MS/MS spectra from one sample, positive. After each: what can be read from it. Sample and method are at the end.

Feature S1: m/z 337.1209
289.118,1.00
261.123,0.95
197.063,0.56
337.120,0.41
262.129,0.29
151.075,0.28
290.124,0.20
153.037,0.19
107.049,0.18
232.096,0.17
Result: Ion C16H21N2O4S+, likely [M+H]+ of C16H20N2O4S; structure open. Estimated probability 0.84. Eluted at 3.7 min.
Assigned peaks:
  m/z 107.049 C7H7O+
  m/z 151.075 C9H11O2+
  m/z 153.037 C8H9OS+
  m/z 197.063 C10H13O2S+
  m/z 232.096 C13H14NO3+
  m/z 261.123 C14H17N2O3+ loss of C2H4OS
  m/z 289.118 C15H17N2O4+ loss of CH4S
  m/z 337.120 C16H21N2O4S+ (precursor)
Ranked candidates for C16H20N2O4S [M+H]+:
  CSC1C(=O)N(C)C(=Cc2ccc(OCCO)cc2)C(=O)N1C (in silico) (0.11)
  not listed (0.89)

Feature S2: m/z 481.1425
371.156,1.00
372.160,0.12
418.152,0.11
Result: Candidate ion formulas, none certain: C25H25N2O6S+ (100% of fragment height). Eluted at 3.6 min.

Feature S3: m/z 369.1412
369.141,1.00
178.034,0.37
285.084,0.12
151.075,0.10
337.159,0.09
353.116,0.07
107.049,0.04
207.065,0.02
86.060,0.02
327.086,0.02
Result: Ion formula probably C18H22N2NaO5+. Estimated probability 0.62. Eluted at 3.8 min.
Assigned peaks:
  m/z 86.060 C4H8NO+
  m/z 107.049 C7H7O+
  m/z 151.075 C9H11O2+
  m/z 178.034 C6H7N2NaO3+•
  m/z 207.065 C11H11O4+
  m/z 285.084 C13H14N2NaO4+ loss of C5H8O
  m/z 369.141 C18H22N2NaO5+ (precursor)

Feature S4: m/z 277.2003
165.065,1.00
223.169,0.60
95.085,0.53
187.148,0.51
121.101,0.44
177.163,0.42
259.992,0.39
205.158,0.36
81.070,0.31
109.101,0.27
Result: Ion C14H29O5+, likely [M+H]+ of C14H28O5; structure open. Estimated probability 0.96. Eluted at 3.5 min.
Assigned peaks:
  m/z 81.070 C6H9+
  m/z 95.085 C7H11+
  m/z 109.101 C8H13+
  m/z 121.101 C9H13+
  m/z 177.163 C13H21+
  m/z 187.148 C14H19+ loss of H10O5
  m/z 205.158 C14H21O+ loss of H8O4
  m/z 223.169 C14H23O2+ loss of 3 H2O

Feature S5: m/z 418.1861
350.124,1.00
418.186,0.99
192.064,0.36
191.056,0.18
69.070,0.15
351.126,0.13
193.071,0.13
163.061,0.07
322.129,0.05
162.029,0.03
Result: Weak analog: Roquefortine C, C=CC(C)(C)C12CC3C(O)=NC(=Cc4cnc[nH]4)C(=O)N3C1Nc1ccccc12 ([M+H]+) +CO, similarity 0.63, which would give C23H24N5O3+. Mass differences fit C5H8 to 350.124. Small ions: 69.070 C5H9+. Eluted at 4.2 min.

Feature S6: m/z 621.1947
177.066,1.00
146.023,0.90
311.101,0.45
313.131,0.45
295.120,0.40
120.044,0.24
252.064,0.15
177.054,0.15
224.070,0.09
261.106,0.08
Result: Ion formula probably C34H29N4O8+. Estimated probability 0.75. Eluted at 3.4 min.
Assigned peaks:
  m/z 120.044 C7H6NO+
  m/z 177.054 C10H9O3+
  m/z 177.066 C9H9N2O2+
  m/z 224.070 C14H10NO2+
  m/z 252.064 C15H10NO3+
  m/z 295.120 C18H17NO3+•
  m/z 311.101 C17H15N2O4+
Ranked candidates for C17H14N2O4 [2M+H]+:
  Cyclopenol, CN1C(=O)c2ccccc2N=C(O)C12OC2c1cccc(O)c1 (0.30)
  not listed (0.70)

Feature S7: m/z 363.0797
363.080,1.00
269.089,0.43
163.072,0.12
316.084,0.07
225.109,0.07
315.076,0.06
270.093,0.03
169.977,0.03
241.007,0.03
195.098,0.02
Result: Ion C15H20N2NaO3S2+, likely [M+Na]+ of C15H20N2O3S2; structure open. Class: Carboxylic acids and derivatives. Estimated probability 0.83. Eluted at 3.5 min.
Assigned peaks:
  m/z 163.072 C8H12NaO2+
  m/z 241.007 C7H10N2NaO2S2+
  m/z 269.089 C13H14N2NaO3+ loss of C2H6S2
  m/z 315.076 C14H16N2NaO3S+ loss of CH4S
  m/z 316.084 C14H17N2NaO3S+•
  m/z 363.080 C15H20N2NaO3S2+ (precursor)

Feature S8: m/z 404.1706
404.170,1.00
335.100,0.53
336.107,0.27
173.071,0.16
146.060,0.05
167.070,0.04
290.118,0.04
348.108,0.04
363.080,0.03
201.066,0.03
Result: Ion formula probably C22H22N5O3+. Estimated probability 0.61. Eluted at 3.5 min.
Assigned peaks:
  m/z 146.060 C9H8NO+
  m/z 167.070 C9H11O3+
  m/z 173.071 C10H9N2O+
  m/z 201.066 C11H9N2O2+
  m/z 335.100 C17H13N5O3+•
  m/z 348.108 C18H14N5O3+ loss of C4H8
  m/z 404.170 C22H22N5O3+ (precursor)
Ranked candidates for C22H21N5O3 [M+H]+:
  Roquefortine L, C=CC(C)(C)C12CC3C(=O)NC(=Cc4cnc[nH]4)C(=O)N3C1=[N+]([O-])c1ccccc12 (0.22)
  not listed (0.78)

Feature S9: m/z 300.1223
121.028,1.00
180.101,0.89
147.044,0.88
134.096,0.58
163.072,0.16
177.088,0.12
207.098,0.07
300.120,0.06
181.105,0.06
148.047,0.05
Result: Ion C17H18NO4+, likely [M+H]+ of C17H17NO4; structure open. Estimated probability 0.80. Eluted at 4.0 min.
Assigned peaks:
  m/z 121.028 C7H5O2+
  m/z 134.096 C9H12N+
  m/z 147.044 C9H7O2+
  m/z 180.101 C10H14NO2+
  m/z 300.120 C17H18NO4+ (precursor)

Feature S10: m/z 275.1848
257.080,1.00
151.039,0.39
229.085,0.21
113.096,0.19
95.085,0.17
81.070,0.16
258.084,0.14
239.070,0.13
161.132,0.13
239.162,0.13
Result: The ion is C14H27O5+. Another ion of the same compound would help confirm this. Eluted at 3.9 min.

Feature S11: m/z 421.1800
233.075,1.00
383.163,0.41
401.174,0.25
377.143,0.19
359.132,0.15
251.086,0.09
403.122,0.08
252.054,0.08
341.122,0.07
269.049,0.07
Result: Mass differences fit HF to 401.174. Eluted at 3.5 min.

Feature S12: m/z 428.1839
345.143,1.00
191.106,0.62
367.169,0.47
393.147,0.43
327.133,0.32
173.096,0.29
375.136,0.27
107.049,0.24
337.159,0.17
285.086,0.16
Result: Candidate ion formulas, none certain: C19H30N3O6S+ (85% of fragment height). Mass differences fit H2O + NH3 to 393.147. Small ions: 107.049 C7H7O+. Eluted at 4.0 min.

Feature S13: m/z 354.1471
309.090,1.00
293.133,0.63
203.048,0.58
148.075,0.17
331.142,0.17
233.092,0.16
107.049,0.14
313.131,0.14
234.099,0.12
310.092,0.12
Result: Candidate ion formulas, none certain: C24H20NO2+ (57% of fragment height). Mass differences fit C2H7N to 309.090. Small ions: 107.049 C7H7O+. Eluted at 3.8 min.

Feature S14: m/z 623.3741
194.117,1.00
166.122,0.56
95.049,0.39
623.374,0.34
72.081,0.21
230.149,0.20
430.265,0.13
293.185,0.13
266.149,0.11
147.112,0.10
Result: Ion formula probably C30H51N6O8+. Estimated probability 0.54. Eluted at 3.6 min.
Assigned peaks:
  m/z 72.081 C4H10N+
  m/z 95.049 C6H7O+
  m/z 147.112 C6H15N2O2+
  m/z 166.122 C10H16NO+
  m/z 194.117 C11H16NO2+
  m/z 230.149 C10H20N3O3+
  m/z 266.149 C13H20N3O3+
  m/z 293.185 C16H25N2O3+
  m/z 430.265 C19H36N5O6+
  m/z 623.374 C30H51N6O8+ (precursor)

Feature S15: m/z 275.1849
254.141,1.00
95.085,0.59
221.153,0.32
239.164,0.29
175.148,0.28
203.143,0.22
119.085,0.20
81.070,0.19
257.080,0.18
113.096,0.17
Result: Ion C14H27O5+, likely [M+H]+ of C14H26O5; structure open. Estimated probability 0.84. Eluted at 3.4 min.
Assigned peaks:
  m/z 81.070 C6H9+
  m/z 95.085 C7H11+
  m/z 113.096 C7H13O+
  m/z 119.085 C9H11+
  m/z 175.148 C13H19+
  m/z 203.143 C14H19O+ loss of H8O4
  m/z 221.153 C14H21O2+ loss of 3 H2O
  m/z 239.164 C14H23O3+ loss of 2 H2O

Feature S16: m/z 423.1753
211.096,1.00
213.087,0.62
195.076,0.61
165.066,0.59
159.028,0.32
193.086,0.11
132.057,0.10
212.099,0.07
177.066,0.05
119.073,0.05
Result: Ion C20H27N2O8+, likely [M+H]+ of C20H26N2O8; structure open. Estimated probability 0.76. Eluted at 4.1 min.
Assigned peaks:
  m/z 132.057 C9H8O+•
  m/z 159.028 C6H7O5+
  m/z 165.066 C8H9N2O2+
  m/z 177.066 C9H9N2O2+
  m/z 193.086 C11H13O3+
  m/z 195.076 C9H11N2O3+
  m/z 211.096 C11H15O4+
  m/z 213.087 C9H13N2O4+

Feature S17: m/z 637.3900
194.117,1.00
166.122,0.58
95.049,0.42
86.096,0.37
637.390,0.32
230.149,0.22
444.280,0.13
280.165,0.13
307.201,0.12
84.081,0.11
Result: Ion formula probably C31H53N6O8+. Estimated probability 0.57. Eluted at 3.9 min.
Assigned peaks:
  m/z 84.081 C5H10N+
  m/z 86.096 C5H12N+
  m/z 95.049 C6H7O+
  m/z 166.122 C10H16NO+
  m/z 194.117 C11H16NO2+
  m/z 230.149 C10H20N3O3+
  m/z 280.165 C14H22N3O3+
  m/z 307.201 C17H27N2O3+
  m/z 444.280 C20H38N5O6+
  m/z 637.390 C31H53N6O8+ (precursor)

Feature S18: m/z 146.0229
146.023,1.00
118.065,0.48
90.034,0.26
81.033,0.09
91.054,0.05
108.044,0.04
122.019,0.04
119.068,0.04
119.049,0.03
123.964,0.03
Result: The ion is C8H4NO2+. Eluted at 3.4 min.

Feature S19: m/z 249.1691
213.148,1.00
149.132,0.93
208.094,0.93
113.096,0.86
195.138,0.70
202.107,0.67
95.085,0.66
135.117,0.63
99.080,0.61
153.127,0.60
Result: Mass differences fit 2 H2O to 213.148, 3 H2O to 195.138. Small ions: 113.096 C7H13O+, 99.080 C6H11O+. Eluted at 3.4 min.

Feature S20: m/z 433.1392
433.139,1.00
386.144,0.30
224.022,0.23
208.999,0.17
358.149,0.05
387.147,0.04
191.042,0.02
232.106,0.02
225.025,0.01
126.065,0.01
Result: Candidate ion formulas, none certain: C19H26N2NaO6S+ (93% of fragment height). Eluted at 4.0 min.

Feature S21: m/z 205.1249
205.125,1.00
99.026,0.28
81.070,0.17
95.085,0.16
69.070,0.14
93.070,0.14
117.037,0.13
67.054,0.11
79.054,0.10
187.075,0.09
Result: Candidate ion formulas, none certain: C10H21O2S+ (70% of fragment height). Top candidate: [M+H]+ of C10H20O2S. Under C10H21O2S+: fragment formulas: 117.037 C5H9OS+, 99.026 C5H7S+, 95.085 C7H11+, 93.070 C7H9+, 81.070 C6H9+, 79.054 C6H7+, 69.070 C5H9+, 67.054 C5H7+. Eluted at 3.8 min.

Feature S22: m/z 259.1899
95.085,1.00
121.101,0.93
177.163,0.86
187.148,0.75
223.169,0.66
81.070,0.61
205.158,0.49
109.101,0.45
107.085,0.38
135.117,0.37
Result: Ion C14H27O4+, likely [M+H]+ of C14H26O4; structure open. Estimated probability 0.90. Eluted at 3.5 min.
Assigned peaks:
  m/z 81.070 C6H9+
  m/z 95.085 C7H11+
  m/z 107.085 C8H11+
  m/z 109.101 C8H13+
  m/z 121.101 C9H13+
  m/z 135.117 C10H15+
  m/z 177.163 C13H21+ loss of CH6O4
  m/z 187.148 C14H19+ loss of H8O4
  m/z 205.158 C14H21O+ loss of 3 H2O
  m/z 223.169 C14H23O2+ loss of 2 H2O

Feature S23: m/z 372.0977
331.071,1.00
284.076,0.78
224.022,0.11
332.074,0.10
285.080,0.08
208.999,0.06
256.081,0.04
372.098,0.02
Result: Candidate ion formulas, none certain: C16H17F3N3O2S+ (79% of fragment height); C16H19N3NaO4S+ (85% of fragment height). Top candidate: [M+H]+ of C16H16F3N3O2S. Under C16H17F3N3O2S+: fragment formulas: 331.071 C14H14F3N2O2S+, 208.999 C6H4F3N2OS+. Eluted at 3.8 min.

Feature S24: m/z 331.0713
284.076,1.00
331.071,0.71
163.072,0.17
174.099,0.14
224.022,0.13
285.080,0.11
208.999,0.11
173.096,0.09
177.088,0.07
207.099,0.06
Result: Ion formula probably C14H16N2NaO4S+. Another ion of the same compound would help confirm this. Estimated probability 0.83. Eluted at 3.8 min.
Assigned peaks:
  m/z 163.072 C8H12NaO2+
  m/z 173.096 C12H13O+
  m/z 208.999 C6H6N2NaO3S+
  m/z 224.022 C7H9N2NaO3S+•
  m/z 284.076 C13H13N2NaO4+•
  m/z 331.071 C14H16N2NaO4S+ (precursor)

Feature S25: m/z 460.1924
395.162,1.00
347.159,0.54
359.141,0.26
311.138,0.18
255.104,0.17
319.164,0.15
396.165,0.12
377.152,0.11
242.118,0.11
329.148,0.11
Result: Ion C20H34N3O5S2+, likely [M+NH4]+ of C20H30N2O5S2; structure open. Class: Carboxylic acids and derivatives. Another ion of the same compound would help confirm this. Estimated probability 0.90. Eluted at 3.8 min.
Assigned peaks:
  m/z 242.118 C15H16NO2+
  m/z 255.104 C13H19O3S+
  m/z 319.164 C17H23N2O4+
  m/z 347.159 C19H27N2S2+
  m/z 359.141 C19H23N2O3S+
  m/z 377.152 C19H25N2O4S+ loss of CH9NOS
  m/z 395.162 C19H27N2O5S+ loss of CH7NS

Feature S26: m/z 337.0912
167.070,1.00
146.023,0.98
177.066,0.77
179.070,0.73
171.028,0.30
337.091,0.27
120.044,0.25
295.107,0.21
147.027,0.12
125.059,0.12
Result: Tentatively peniphenone E, CC(=O)c1cc(C)c(O)c(CC2=C(O)C(CC(=O)O)OC2=O)c1O (C16H16O8, [M+H]+). Eluted at 4.1 min.

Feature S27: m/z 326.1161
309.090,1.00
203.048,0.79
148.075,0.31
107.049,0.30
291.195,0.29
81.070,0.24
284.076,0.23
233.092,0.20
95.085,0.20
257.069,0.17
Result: Ion C14H20N3O4S+, likely [M+H]+ of C14H19N3O4S; structure open. Estimated probability 0.73. Eluted at 3.8 min.
Assigned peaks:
  m/z 81.070 C6H9+
  m/z 95.085 C7H11+
  m/z 107.049 C7H7O+
  m/z 148.075 C9H10NO+
  m/z 203.048 C7H11N2O3S+
  m/z 233.092 C12H13N2O3+ loss of C2H7NOS
  m/z 309.090 C14H17N2O4S+ loss of NH3

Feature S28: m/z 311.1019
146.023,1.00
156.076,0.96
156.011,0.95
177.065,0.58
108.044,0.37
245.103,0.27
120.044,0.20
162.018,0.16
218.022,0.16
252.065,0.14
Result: Tentatively Cyclopenol, CN1C(=O)c2ccccc2N=C(O)C12OC2c1cccc(O)c1 (C17H14N2O4, [M+H]+). Class: Benzodiazepines. Estimated probability 0.52. Eluted at 3.8 min.
Assigned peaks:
  m/z 108.044 C6H6NO+
  m/z 120.044 C7H6NO+
  m/z 177.065 C9H9N2O2+
  m/z 252.065 C15H10NO3+ loss of C2H5NO
Ranked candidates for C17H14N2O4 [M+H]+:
  Cyclopenol, CN1C(=O)c2ccccc2N=C(O)C12OC2c1cccc(O)c1 (0.52)
  CN1C(=O)c2cc(O)ccc2NC(=O)C12OC2c1ccccc1 (0.15)
  not listed (0.33)

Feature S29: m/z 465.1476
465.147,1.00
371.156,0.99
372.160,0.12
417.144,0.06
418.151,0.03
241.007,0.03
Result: Tentatively Bilain B, CSC1C(=O)N(C)C(Cc2ccc(OCC(O)C(C)(C)O)cc2)(SC)C(=O)N1C or a related isomer (C20H30N2O5S2, [M+Na]+). Class: Carboxylic acids and derivatives. Estimated probability 0.51. Eluted at 3.8 min.
Assigned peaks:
  m/z 371.156 C18H24N2NaO5+ loss of C2H6S2
  m/z 417.144 C19H26N2NaO5S+ loss of CH4S
  m/z 465.147 C20H30N2NaO5S2+ (precursor)
Ranked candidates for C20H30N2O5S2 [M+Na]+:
  Bilain B, CSC1C(=O)N(C)C(Cc2ccc(OCC(O)C(C)(C)O)cc2)(SC)C(=O)N1C (0.24)
  not listed (0.76)

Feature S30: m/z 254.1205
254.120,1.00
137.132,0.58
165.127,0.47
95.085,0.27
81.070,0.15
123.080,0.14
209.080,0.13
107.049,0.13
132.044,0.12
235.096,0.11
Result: Candidate ion formulas, none certain: C13H20NO2S+ (75% of fragment height). Small ions: 165.127 C11H17O+, 137.132 C10H17+, 123.080 C8H11O+, 107.049 C7H7O+, 95.085 C7H11+, 81.070 C6H9+. Eluted at 3.6 min.

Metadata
Source given for the study: Alternaria
MS platform: Q Exactive
Run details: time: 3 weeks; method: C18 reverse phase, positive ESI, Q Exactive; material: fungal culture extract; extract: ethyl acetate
Dataset: Chemical and Genetic Fungal Diversity
